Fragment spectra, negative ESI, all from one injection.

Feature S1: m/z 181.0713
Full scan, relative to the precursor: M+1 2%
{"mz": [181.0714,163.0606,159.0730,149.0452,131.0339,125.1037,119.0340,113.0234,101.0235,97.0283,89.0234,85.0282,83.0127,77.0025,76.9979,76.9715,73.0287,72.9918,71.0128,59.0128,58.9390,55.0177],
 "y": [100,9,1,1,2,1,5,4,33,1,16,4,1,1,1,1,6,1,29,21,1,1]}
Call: Tentative composition C6H13O6-. The call may need more than this one scan. Retention time: 10.5 min.

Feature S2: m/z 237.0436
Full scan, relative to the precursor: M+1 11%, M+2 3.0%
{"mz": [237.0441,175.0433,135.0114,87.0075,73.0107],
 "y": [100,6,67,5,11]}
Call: Formula candidates: C10H10N2O3P- (score 0.17, explains 51%). Retention time: 10.5 min.

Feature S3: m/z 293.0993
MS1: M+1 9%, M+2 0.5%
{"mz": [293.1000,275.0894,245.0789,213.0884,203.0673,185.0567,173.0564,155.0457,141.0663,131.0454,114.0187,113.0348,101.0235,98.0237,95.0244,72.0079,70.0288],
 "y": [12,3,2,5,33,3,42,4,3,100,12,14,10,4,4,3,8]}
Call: Precursor loses C6H10O5 to 131.0454, C6H12O6 to 113.0348. Small ions: 173.0564 C6H9N2O4-. Formula candidates: C11H13N6O4- (score 0.34, explains 100%). Retention time: 10.9 min.

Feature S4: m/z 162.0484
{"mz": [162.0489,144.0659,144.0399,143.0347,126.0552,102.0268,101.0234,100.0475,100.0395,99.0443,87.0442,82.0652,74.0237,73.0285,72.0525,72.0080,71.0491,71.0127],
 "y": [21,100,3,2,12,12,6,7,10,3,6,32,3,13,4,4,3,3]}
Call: No annotation. The spectrum may be mixed. Retention time: 10.9 min.

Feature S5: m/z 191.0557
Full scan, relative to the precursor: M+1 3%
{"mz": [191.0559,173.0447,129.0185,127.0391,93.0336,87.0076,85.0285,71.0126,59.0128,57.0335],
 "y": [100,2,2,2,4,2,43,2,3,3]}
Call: Tentative composition C7H11O6-. A better scan would help confirm this. Retention time: 11.0 min.

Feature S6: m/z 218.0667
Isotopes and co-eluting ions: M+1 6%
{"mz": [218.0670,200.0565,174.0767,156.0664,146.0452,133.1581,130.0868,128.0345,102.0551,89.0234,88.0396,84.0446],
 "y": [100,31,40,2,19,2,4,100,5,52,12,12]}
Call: Precursor loses H2O to 200.0565, CO2 to 174.0767, C5H7NO3 to 89.0234. Small ions: 88.0396 C3H6NO2-. Retention time: 11.0 min.

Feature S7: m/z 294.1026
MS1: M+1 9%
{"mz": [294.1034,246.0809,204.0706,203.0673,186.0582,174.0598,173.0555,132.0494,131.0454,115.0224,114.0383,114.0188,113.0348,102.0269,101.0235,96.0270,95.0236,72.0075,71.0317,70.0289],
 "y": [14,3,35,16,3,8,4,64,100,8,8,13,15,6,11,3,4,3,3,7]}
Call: Ion formula C10H17N2O8-; adduct and structure open. The selected precursor is its M+1 isotope peak. Retention time: 11.1 min.

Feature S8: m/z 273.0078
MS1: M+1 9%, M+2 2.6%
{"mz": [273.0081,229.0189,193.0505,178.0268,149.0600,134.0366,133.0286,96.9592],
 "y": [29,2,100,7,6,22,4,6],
 "ann": ["C10H9O7S- precursor","","C10H9O4- (SO3 lost)","","","C8H6O2-•","",""]}
Call: Tentatively ferulic acid 4-sulfate, COc1cc(C=CC(=O)O)ccc1OS(=O)(=O)O (C10H10O7S, [M-H]-). Class: Cinnamic acids and derivatives. Retention time: 11.2 min.
Ranked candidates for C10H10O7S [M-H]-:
  ferulic acid 4-sulfate, COc1cc(C=CC(=O)O)ccc1OS(=O)(=O)O (0.54)
  Isoferulic acid 3-sulfate, COc1ccc(C=CC(=O)O)cc1OS(=O)(=O)O (0.09)
  other (0.37)

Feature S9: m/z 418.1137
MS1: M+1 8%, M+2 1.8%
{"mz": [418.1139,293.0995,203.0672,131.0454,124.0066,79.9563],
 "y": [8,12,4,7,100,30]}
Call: Unassigned. Retention time: 11.4 min.

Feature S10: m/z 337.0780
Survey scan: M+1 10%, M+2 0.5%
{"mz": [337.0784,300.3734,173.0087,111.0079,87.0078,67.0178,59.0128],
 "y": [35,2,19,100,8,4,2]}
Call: Ion C12H17O11-, likely [M-H]- of C12H18O11; structure open. Retention time: 11.6 min.

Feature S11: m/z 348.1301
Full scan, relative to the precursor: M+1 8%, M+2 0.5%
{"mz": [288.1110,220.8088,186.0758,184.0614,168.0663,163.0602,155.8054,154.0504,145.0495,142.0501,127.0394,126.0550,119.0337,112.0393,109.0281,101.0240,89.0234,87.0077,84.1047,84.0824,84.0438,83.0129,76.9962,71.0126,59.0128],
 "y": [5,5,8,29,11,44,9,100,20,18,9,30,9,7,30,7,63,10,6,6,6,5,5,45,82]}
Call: Ion formula C14H22NO9-; adduct and structure open. Retention time: 11.7 min.

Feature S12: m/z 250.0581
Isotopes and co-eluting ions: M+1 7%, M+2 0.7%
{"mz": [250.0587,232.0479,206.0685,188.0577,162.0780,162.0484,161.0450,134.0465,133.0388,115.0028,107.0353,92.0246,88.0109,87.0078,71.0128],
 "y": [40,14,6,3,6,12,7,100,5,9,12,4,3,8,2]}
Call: Ion formula C9H8N5O4-; adduct and structure open. Retention time: 11.8 min.

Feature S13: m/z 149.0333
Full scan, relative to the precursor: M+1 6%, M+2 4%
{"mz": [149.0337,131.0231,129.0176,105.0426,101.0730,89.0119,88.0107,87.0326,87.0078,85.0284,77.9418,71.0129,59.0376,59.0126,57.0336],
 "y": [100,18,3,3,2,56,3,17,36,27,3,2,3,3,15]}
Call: Precursor loses H2O to 131.0231, C2H4O2 to 89.0119. Retention time: 11.9 min.

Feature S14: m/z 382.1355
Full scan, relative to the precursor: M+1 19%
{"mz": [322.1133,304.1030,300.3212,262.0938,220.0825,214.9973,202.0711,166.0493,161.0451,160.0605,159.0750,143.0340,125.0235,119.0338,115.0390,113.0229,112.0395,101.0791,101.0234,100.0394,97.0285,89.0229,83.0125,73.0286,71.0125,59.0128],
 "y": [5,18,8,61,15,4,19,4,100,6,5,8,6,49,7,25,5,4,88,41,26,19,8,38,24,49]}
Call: Ion formula C14H24NO11-; adduct and structure open. Retention time: 12.3 min.

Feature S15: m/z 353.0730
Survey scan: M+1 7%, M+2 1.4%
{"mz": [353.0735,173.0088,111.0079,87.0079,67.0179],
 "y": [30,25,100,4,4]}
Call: Precursor loses C6H12O6 to 173.0088. Formula candidates: C13H13N4O8- (score 0.10, explains 100%). Retention time: 13.0 min.

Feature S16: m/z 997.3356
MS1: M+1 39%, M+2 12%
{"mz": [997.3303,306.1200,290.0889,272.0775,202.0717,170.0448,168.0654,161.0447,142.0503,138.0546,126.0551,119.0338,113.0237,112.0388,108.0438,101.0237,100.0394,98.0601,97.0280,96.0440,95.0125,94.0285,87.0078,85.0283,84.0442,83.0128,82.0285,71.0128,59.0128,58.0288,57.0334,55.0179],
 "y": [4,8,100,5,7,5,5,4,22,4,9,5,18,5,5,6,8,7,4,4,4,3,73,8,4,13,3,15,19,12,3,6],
 "ann": ["C37H61N2O29- precursor","C12H20NO8-","C11H16NO8-","C11H14NO7-","C8H12NO5-","","","","C6H8NO3-","","","","C5H5O3-","","","C4H5O3-","","","","","","","","","","","","","","","",""]}
Call: Ion C37H61N2O29-, likely [M-H]- of C37H62N2O29; structure open. Class: Organooxygen compounds. Retention time: 13.1 min.
Ranked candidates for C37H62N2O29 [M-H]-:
  CC(=O)NC1C(O)CC(OCC2OC(OC3C(O)C(CO)OC(OC4C(O)C(CO)OC(OC(C(O)CO)C(O)C(O)C=O)C4O)C3NC(C)=O)C(O)C(O)C2O)(C(=O)O)OC1C(O)C(O)CO (0.08)
  Glycan LSTc, CC(=O)NC1C(OC2C(O)C(CO)OC(OC3C(CO)OC(O)C(O)C3O)C2O)OC(CO)C(OC2OC(COC3(C(=O)O)CC(O)C(NC(C)=O)C(C(O)C(O)CO)O3)C(O)C(O)C2O)C1O (0.04)
  other (0.88)

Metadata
Organism: Homo sapiens
Mass spectrometer: Thermo Q Exactive HF hybrid Orbitrap
Sample metadata: time: infancy; clinical group: peanut allergic; material: feces; allergic infant: Allergic infant; chromatography: HILIC; SeQuant ZIC-pHILIC (150 x 2.1 mm,5um)
Title: Stool global metabolite levels in peanut allergy (Part 2)
